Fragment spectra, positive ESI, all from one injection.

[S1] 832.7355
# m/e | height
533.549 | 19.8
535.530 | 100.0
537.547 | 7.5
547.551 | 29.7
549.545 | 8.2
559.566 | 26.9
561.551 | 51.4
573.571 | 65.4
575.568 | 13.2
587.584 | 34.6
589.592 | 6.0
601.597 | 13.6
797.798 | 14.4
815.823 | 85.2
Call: Ion formula probably C52H98NO6+. Eluted at 27.0 min.

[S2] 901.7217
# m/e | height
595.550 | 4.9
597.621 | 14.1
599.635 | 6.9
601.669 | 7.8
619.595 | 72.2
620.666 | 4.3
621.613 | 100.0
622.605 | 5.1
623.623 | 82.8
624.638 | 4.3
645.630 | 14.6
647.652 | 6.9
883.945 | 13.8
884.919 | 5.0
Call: Composition C57H98NaO6+; not identified further. A better scan would help confirm this. Eluted at 27.1 min.

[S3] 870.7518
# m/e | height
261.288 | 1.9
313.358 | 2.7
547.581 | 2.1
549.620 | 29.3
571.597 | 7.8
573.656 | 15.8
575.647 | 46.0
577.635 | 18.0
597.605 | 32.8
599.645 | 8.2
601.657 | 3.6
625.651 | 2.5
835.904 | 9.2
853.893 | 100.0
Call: Ion formula probably C55H100NO6+. Eluted at 27.1 min.

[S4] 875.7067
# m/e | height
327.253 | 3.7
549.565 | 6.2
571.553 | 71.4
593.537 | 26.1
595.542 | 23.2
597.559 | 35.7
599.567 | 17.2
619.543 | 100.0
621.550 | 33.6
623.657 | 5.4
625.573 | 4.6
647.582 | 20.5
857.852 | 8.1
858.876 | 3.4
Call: Composition C55H96NaO6+; not identified further. A better scan would help confirm this. Eluted at 27.1 min.

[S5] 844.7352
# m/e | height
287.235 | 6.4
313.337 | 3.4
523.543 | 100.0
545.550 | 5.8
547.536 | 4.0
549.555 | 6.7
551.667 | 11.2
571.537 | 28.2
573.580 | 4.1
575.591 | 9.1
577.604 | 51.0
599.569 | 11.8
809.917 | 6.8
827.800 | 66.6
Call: Composition C53H98NO6+; not identified further. A better scan would help confirm this. Eluted at 27.2 min.

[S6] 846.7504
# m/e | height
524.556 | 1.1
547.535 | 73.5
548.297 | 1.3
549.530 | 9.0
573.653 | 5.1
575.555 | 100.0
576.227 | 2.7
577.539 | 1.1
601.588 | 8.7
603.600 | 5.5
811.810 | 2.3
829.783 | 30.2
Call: Composition C53H100NO6+; not identified further. A better scan would help confirm this. Some main peaks are unassigned, so the spectrum may be mixed. Eluted at 27.2 min.

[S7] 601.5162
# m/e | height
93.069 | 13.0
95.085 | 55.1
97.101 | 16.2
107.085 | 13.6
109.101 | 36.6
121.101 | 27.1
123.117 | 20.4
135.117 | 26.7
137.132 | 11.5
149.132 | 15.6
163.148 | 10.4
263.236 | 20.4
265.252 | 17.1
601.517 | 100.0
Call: Ion formula probably C39H69O4+. Eluted at 27.3 min.
Peak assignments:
  93.069 C7H9+
  95.085 C7H11+
  97.101 C7H13+
  107.085 C8H11+
  109.101 C8H13+
  121.101 C9H13+
  123.117 C9H15+
  135.117 C10H15+
  137.132 C10H17+
  149.132 C11H17+
  163.148 C12H19+
  263.236 C18H31O+
  265.252 C18H33O+
  601.517 C39H69O4+ (precursor)

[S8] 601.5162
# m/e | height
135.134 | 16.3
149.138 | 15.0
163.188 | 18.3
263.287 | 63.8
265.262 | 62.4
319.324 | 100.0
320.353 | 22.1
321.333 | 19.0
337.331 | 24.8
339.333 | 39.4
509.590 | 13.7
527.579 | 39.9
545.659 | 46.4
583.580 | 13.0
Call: Ion formula probably C39H69O4+. A better scan would help confirm this. Some main peaks are unassigned, so the spectrum may be mixed. Eluted at 27.3 min.

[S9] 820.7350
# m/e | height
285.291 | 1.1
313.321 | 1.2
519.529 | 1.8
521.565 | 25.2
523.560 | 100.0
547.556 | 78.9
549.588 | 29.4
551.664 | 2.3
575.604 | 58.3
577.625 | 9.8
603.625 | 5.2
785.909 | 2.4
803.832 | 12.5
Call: Composition C51H98NO6+; not identified further. A better scan would help confirm this. Eluted at 27.3 min.

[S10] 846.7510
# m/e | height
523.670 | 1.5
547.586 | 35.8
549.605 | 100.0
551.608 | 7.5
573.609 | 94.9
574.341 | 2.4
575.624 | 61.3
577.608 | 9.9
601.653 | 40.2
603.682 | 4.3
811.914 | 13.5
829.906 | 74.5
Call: Composition C53H100NO6+; not identified further. A better scan would help confirm this. Eluted at 27.4 min.

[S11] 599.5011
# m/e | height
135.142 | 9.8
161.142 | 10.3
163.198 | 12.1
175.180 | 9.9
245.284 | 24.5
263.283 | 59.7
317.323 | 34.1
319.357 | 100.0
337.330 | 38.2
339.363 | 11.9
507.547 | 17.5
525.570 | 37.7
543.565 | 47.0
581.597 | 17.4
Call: Ion formula probably C39H67O4+. Some main peaks are unassigned, so the spectrum may be mixed. Eluted at 27.4 min.

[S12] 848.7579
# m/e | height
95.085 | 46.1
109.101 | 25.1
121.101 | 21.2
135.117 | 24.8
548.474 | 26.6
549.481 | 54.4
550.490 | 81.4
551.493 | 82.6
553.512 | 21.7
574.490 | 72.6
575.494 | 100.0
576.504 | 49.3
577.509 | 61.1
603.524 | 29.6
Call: Composition C53H100NO6+; not identified further. The selected precursor is its M+2 isotope peak. Eluted at 27.4 min.

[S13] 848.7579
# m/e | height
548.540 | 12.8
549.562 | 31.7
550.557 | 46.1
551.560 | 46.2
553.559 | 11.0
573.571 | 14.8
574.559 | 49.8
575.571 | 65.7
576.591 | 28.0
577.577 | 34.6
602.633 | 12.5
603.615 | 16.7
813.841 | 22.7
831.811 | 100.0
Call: Ion formula probably C53H100NO6+. The selected precursor is its M+2 isotope peak. Eluted at 27.4 min.

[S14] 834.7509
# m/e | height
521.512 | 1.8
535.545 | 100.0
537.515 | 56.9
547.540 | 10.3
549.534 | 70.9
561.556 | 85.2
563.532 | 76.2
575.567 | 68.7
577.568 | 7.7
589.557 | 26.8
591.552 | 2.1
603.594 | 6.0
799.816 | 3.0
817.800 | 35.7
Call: Ion formula probably C52H100NO6+. Eluted at 27.5 min.

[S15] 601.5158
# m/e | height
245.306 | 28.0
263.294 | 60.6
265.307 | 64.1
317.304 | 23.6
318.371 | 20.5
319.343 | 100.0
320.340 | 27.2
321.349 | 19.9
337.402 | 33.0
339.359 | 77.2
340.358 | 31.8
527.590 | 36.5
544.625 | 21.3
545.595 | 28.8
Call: Ion formula probably C39H69O4+. A better scan would help confirm this. Eluted at 27.5 min.

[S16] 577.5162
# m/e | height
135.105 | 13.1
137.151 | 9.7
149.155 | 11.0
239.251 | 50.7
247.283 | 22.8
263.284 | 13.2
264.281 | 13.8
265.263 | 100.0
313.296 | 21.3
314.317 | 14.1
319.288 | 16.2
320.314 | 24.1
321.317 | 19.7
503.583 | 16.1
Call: Composition C37H69O4+; not identified further. A better scan would help confirm this. Eluted at 27.5 min.

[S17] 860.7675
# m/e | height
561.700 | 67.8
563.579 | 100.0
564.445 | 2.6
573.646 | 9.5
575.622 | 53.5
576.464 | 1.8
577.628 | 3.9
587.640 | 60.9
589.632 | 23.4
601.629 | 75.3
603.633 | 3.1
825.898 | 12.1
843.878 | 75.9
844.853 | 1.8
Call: Ion formula probably C54H102NO6+. Eluted at 27.5 min.

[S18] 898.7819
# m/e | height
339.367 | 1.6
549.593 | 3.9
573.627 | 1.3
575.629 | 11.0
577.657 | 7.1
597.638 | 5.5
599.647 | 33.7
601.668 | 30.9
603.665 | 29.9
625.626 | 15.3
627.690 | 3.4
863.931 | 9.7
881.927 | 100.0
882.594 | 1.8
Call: Ion formula probably C57H104NO6+. Eluted at 27.5 min.

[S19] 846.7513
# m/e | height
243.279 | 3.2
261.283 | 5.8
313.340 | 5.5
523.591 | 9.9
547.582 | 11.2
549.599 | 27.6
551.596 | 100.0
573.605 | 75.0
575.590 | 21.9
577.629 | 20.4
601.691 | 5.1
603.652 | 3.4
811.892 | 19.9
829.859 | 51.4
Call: Ion formula probably C53H100NO6+. Eluted at 27.5 min.

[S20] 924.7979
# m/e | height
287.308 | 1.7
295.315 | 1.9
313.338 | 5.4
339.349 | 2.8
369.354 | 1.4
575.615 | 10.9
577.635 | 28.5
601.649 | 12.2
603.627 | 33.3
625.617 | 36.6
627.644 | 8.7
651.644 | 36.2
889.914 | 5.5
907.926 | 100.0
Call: Ion formula probably C59H106NO6+. Eluted at 27.6 min.

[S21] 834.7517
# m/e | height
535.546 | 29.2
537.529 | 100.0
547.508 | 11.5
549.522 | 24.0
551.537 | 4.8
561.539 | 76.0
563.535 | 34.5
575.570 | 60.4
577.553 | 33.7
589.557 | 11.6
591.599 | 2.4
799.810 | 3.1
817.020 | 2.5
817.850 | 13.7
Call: Composition C52H100NO6+; not identified further. A better scan would help confirm this. Eluted at 27.6 min.

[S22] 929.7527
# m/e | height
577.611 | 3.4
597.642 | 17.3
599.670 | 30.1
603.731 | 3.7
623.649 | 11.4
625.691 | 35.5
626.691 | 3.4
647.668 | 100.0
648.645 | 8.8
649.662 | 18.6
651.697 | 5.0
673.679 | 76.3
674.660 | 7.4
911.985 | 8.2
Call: Composition C59H102NaO6+; not identified further. A better scan would help confirm this. Eluted at 27.6 min.

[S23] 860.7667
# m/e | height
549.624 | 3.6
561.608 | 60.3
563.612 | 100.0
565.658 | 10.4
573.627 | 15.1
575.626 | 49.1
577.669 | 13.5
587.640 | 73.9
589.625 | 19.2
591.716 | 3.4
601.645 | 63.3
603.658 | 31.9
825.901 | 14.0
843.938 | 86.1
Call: Ion formula probably C54H102NO6+. Eluted at 27.6 min.

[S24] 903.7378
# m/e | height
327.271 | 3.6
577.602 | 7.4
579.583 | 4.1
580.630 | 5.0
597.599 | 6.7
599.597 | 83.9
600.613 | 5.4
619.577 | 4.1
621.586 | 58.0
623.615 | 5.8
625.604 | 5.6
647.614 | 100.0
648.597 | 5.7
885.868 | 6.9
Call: C57H100NaO6+; most likely C57H100O6 as [M+Na]+. No structure assigned. A better scan would help confirm this. Eluted at 27.6 min.
Peak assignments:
  599.597 C38H79O4+
  619.577 C42H76NaO+
  647.614 C46H79O+

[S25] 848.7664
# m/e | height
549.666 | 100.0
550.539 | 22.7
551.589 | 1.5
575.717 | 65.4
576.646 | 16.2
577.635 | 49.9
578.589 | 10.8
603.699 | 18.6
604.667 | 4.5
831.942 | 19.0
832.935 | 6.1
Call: Composition C53H102NO6+; not identified further. A better scan would help confirm this. Eluted at 27.7 min.

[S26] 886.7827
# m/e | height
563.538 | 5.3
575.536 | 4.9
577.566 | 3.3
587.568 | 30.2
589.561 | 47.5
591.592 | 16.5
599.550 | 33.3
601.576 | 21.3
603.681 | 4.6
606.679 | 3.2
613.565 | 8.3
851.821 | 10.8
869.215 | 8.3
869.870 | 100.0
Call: Composition C56H104NO6+; not identified further. A better scan would help confirm this. Eluted at 27.7 min.

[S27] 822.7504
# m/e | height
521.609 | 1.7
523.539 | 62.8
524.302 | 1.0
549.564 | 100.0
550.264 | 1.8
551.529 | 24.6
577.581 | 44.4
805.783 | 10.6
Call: Composition C51H100NO6+; not identified further. A better scan would help confirm this. Eluted at 27.7 min.

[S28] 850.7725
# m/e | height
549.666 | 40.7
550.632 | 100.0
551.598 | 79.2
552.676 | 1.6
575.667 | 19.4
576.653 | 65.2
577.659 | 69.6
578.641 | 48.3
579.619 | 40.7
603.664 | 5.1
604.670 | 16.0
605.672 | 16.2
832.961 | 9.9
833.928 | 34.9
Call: Ion formula probably C53H102NO6+. The selected precursor is its M+2 isotope peak. Eluted at 27.7 min.

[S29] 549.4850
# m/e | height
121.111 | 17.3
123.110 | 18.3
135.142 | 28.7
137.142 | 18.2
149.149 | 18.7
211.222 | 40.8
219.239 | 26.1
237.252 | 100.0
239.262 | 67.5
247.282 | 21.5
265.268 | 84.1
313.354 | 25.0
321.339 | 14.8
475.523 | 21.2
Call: Composition C35H65O4+; not identified further. A better scan would help confirm this. Eluted at 27.7 min.

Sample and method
Acquired on: LTQ Velos ETD
Method: LC-MS/MS lipidomics positive mode
Run type: pooled QC
Data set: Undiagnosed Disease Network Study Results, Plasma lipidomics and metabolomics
